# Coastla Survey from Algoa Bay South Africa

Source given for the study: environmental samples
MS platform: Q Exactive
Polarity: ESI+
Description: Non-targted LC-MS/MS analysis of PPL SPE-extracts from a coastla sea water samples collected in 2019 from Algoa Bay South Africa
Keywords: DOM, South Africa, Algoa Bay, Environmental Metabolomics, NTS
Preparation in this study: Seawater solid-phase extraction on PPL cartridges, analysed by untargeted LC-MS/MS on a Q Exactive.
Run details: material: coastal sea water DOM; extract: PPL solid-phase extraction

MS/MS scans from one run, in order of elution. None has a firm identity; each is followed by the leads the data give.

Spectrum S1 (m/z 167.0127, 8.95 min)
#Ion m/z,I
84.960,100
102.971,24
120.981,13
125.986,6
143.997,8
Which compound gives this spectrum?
Reads as inorganic or metal-containing ion. (p = 0.80)

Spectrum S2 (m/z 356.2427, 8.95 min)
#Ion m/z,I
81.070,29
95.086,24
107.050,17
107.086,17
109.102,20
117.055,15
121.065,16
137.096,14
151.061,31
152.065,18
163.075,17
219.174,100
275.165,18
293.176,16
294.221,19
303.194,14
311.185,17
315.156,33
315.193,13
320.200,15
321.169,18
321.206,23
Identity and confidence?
Ion C19H34NO5+, likely [M+NH4]+ of C19H30O5; structure open. (p = 0.82).
Assigned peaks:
  81.070: C6H9+
  95.086: C7H11+
  107.050: C7H7O+
  107.086: C8H11+
  109.102: C8H13+
  117.055: C5H9O3+
  121.065: C8H9O+
  137.096: C9H13O+
  151.061: C5H11O5+
  163.075: C10H11O2+ (loss of C9H23NO3)
  219.174: C15H23O+ (loss of C4H11NO4)
  275.165: C17H23O3+ (loss of C2H11NO2)
  293.176: C17H25O4+ (loss of C2H9NO)
  320.200: C19H28O4+•
Chance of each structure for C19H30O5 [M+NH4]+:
  CC(=O)OC(CO)COC(=O)C1C(C)CCC2(C)C=CCCC12C 0.06
  CC(=O)OCC(O)COC(=O)C1C(C)CCC2(C)C=CCCC12C 0.05
  something else 0.89

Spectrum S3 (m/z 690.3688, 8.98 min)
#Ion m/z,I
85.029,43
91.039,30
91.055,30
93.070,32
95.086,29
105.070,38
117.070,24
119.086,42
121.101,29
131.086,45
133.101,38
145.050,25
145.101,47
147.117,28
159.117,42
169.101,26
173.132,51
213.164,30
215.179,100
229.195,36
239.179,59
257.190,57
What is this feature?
Tentative composition C33H56NO14+.
Assigned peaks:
  85.029: C4H5O2+
  91.039: C3H7O3+
  91.055: C7H7+
  93.070: C7H9+
  95.086: C7H11+
  105.070: C8H9+
  117.070: C9H9+
  119.086: C9H11+
  121.101: C9H13+
  131.086: C10H11+
  133.101: C10H13+
  145.050: C6H9O4+
  145.101: C11H13+
  147.117: C11H15+
  159.117: C12H15+
  169.101: C13H13+
  173.132: C13H17+
  213.164: C16H21+
  215.179: C16H23+
  229.195: C17H25+
  239.179: C18H23+
  257.190: C18H25O+

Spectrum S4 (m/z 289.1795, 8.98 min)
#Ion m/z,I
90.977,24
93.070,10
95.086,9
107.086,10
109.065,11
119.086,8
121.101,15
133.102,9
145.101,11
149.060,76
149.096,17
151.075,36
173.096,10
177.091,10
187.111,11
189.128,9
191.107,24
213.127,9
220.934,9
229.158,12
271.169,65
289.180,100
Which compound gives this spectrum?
Ion C18H25O3+, likely [M+H]+ of C18H24O3; structure open. (p = 0.87).
Assigned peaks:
  93.070: C7H9+ (loss of C11H16O3)
  95.086: C7H11+ (loss of C11H14O3)
  107.086: C8H11+ (loss of C10H14O3)
  109.065: C7H9O+ (loss of C11H16O2)
  119.086: C9H11+ (loss of C9H14O3)
  121.101: C9H13+ (loss of C9H12O3)
  133.102: C10H13+ (loss of C8H12O3)
  145.101: C11H13+ (loss of C7H12O3)
  149.060: C9H9O2+ (loss of C9H16O)
  149.096: C10H13O+ (loss of C8H12O2)
  151.075: C9H11O2+ (loss of C9H14O)
  173.096: C12H13O+ (loss of C6H12O2)
  177.091: C11H13O2+ (loss of C7H12O)
  187.111: C13H15O+ (loss of C5H10O2)
  189.128: C13H17O+ (loss of C5H8O2)
  191.107: C12H15O2+ (loss of C6H10O)
  213.127: C15H17O+ (loss of C3H8O2)
  229.158: C16H21O+ (loss of C2H4O2)
  271.169: C18H23O2+ (loss of H2O)
  289.180: C18H25O3+ precursor

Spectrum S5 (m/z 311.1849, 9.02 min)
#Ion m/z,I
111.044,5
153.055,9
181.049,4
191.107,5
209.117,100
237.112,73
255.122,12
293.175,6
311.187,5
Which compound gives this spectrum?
Tentative composition C17H27O5+. (p = 0.83).
Assigned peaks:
  111.044: C6H7O2+
  153.055: C8H9O3+ (loss of C9H18O2)
  181.049: C9H9O4+ (loss of C8H18O)
  191.107: C12H15O2+ (loss of C5H12O3)
  209.117: C12H17O3+ (loss of C5H10O2)
  237.112: C13H17O4+ (loss of C4H10O)
  255.122: C13H19O5+ (loss of C4H8)
  293.175: C17H25O4+ (loss of H2O)
  311.187: C17H27O5+ precursor

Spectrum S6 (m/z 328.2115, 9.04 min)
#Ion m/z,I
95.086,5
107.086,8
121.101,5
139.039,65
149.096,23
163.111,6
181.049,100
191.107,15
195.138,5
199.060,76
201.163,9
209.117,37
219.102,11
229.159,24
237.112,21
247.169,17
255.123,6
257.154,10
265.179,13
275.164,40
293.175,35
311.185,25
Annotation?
Ion C17H30NO5+, likely [M+NH4]+ of C17H26O5; structure open. (p = 0.83).
Assigned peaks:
  95.086: C7H11+
  107.086: C8H11+
  121.101: C9H13+
  139.039: C7H7O3+ (loss of C10H23NO2)
  149.096: C10H13O+ (loss of C7H17NO4)
  163.111: C11H15O+ (loss of C6H15NO4)
  195.138: C12H19O2+ (loss of C5H11NO3)
  199.060: C9H11O5+ (loss of C8H19N)
  201.163: C15H21+ (loss of C2H9NO5)
  209.117: C12H17O3+ (loss of C5H13NO2)
  229.159: C16H21O+ (loss of CH9NO4)
  247.169: C16H23O2+ (loss of CH7NO3)
  255.123: C13H19O5+ (loss of C4H11N)
  257.154: C17H21O2+ (loss of H9NO3)
  275.164: C17H23O3+ (loss of 2 H2O + NH3)
  293.175: C17H25O4+ (loss of H2O + NH3)

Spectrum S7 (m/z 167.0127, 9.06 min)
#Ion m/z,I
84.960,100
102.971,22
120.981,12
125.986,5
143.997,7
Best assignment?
Reads as inorganic or metal-containing ion. (p = 0.80)

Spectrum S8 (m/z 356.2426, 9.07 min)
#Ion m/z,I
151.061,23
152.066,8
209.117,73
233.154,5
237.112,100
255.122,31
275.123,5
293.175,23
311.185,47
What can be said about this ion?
Ion C19H34NO5+, likely [M+NH4]+ of C19H30O5; structure open.

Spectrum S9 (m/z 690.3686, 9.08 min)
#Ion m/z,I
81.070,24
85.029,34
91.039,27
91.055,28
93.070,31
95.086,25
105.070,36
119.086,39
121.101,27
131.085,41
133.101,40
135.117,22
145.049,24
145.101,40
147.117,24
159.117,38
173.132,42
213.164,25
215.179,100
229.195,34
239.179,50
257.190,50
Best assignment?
Tentative composition C33H56NO14+.
Assigned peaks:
  81.070: C6H9+
  85.029: C4H5O2+
  91.039: C3H7O3+
  91.055: C7H7+
  93.070: C7H9+
  95.086: C7H11+
  105.070: C8H9+
  119.086: C9H11+
  121.101: C9H13+
  131.085: C10H11+
  133.101: C10H13+
  135.117: C10H15+
  145.049: C6H9O4+
  145.101: C11H13+
  147.117: C11H15+
  159.117: C12H15+
  173.132: C13H17+
  213.164: C16H21+
  215.179: C16H23+
  229.195: C17H25+
  239.179: C18H23+
  257.190: C18H25O+

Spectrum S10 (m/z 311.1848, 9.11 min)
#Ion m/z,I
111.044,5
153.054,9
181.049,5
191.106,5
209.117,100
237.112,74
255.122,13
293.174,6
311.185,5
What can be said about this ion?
Tentative composition C17H27O5+. (p = 0.83).
Assigned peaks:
  111.044: C6H7O2+
  153.054: C8H9O3+ (loss of C9H18O2)
  181.049: C9H9O4+ (loss of C8H18O)
  191.106: C12H15O2+ (loss of C5H12O3)
  209.117: C12H17O3+ (loss of C5H10O2)
  237.112: C13H17O4+ (loss of C4H10O)
  311.185: C17H27O5+ precursor

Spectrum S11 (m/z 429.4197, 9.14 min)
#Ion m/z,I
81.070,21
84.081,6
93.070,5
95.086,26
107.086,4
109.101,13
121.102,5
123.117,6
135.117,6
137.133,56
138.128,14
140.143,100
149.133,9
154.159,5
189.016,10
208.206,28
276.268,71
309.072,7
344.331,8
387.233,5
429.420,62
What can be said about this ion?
[M+H]+ of C29H52N2; a weak lead is CC(C)=CCNCCCCN(CC=C(C)C)CC1C(C)=CCC2C(C)(C)CCCC12C or something close to it. (p = 0.50).
Assigned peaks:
  81.070: C6H9+
  84.081: C5H10N+
  93.070: C7H9+
  95.086: C7H11+
  107.086: C8H11+
  109.101: C8H13+
  121.102: C9H13+
  123.117: C9H15+
  135.117: C10H15+
  137.133: C10H17+
  138.128: C9H16N+
  140.143: C9H18N+
  149.133: C11H17+
  154.159: C10H20N+
  208.206: C14H26N+
  276.268: C19H34N+ (loss of C10H19N)
  429.420: C29H53N2+ precursor
Chance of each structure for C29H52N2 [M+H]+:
  CC(C)=CCNCCCCN(CC=C(C)C)CC1C(C)=CCC2C(C)(C)CCCC12C 0.19
  CC(C)=CCCC(C)=CCCC(C)=CCNCCCCNCC=C(C)CCC=C(C)C (in silico) 0.10
  something else 0.71

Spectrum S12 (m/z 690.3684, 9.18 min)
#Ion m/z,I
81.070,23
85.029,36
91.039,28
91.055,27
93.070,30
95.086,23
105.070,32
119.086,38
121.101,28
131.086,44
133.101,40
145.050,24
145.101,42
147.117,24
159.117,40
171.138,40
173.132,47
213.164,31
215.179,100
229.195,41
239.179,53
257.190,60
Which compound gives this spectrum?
Tentative composition C33H56NO14+.
Assigned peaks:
  81.070: C6H9+
  85.029: C4H5O2+
  91.039: C3H7O3+
  91.055: C7H7+
  93.070: C7H9+
  95.086: C7H11+
  105.070: C8H9+
  119.086: C9H11+
  121.101: C9H13+
  131.086: C10H11+
  133.101: C10H13+
  145.050: C6H9O4+
  145.101: C11H13+
  147.117: C11H15+
  159.117: C12H15+
  171.138: C10H19O2+
  173.132: C13H17+
  213.164: C16H21+
  215.179: C16H23+
  229.195: C17H25+
  239.179: C18H23+
  257.190: C18H25O+

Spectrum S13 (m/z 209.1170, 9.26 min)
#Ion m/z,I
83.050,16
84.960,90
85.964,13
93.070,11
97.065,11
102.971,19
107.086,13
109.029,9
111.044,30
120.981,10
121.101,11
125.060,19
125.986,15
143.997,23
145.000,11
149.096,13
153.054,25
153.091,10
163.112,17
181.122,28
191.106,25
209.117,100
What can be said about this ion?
Composition C12H17O3+; not identified further. (p = 0.99).
Assigned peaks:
  83.050: C5H7O+ (loss of C7H10O2)
  93.070: C7H9+ (loss of C5H8O3)
  97.065: C6H9O+ (loss of C6H8O2)
  107.086: C8H11+ (loss of C4H6O3)
  109.029: C6H5O2+ (loss of C6H12O)
  111.044: C6H7O2+ (loss of C6H10O)
  121.101: C9H13+ (loss of C3H4O3)
  125.060: C7H9O2+ (loss of C5H8O)
  149.096: C10H13O+ (loss of C2H4O2)
  153.054: C8H9O3+ (loss of C4H8)
  153.091: C9H13O2+ (loss of C3H4O)
  163.112: C11H15O+ (loss of CH2O2)
  181.122: C11H17O2+ (loss of CO)
  191.106: C12H15O2+ (loss of H2O)
  209.117: C12H17O3+ precursor

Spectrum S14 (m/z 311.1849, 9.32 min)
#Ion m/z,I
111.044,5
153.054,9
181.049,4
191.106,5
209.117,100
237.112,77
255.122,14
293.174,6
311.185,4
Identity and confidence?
Ion C17H27O5+, likely [M+H]+ of C17H26O5; structure open. (p = 0.83).
Assigned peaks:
  111.044: C6H7O2+
  153.054: C8H9O3+ (loss of C9H18O2)
  181.049: C9H9O4+ (loss of C8H18O)
  191.106: C12H15O2+ (loss of C5H12O3)
  209.117: C12H17O3+ (loss of C5H10O2)
  237.112: C13H17O4+ (loss of C4H10O)
  255.122: C13H19O5+ (loss of C4H8)
  293.174: C17H25O4+ (loss of H2O)
  311.185: C17H27O5+ precursor

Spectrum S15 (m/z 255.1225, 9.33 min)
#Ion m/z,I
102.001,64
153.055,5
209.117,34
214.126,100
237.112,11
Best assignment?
Ion C13H19O5+, likely [M+H]+ of C13H18O5; structure open. Some main peaks are unassigned, so the spectrum may be mixed.
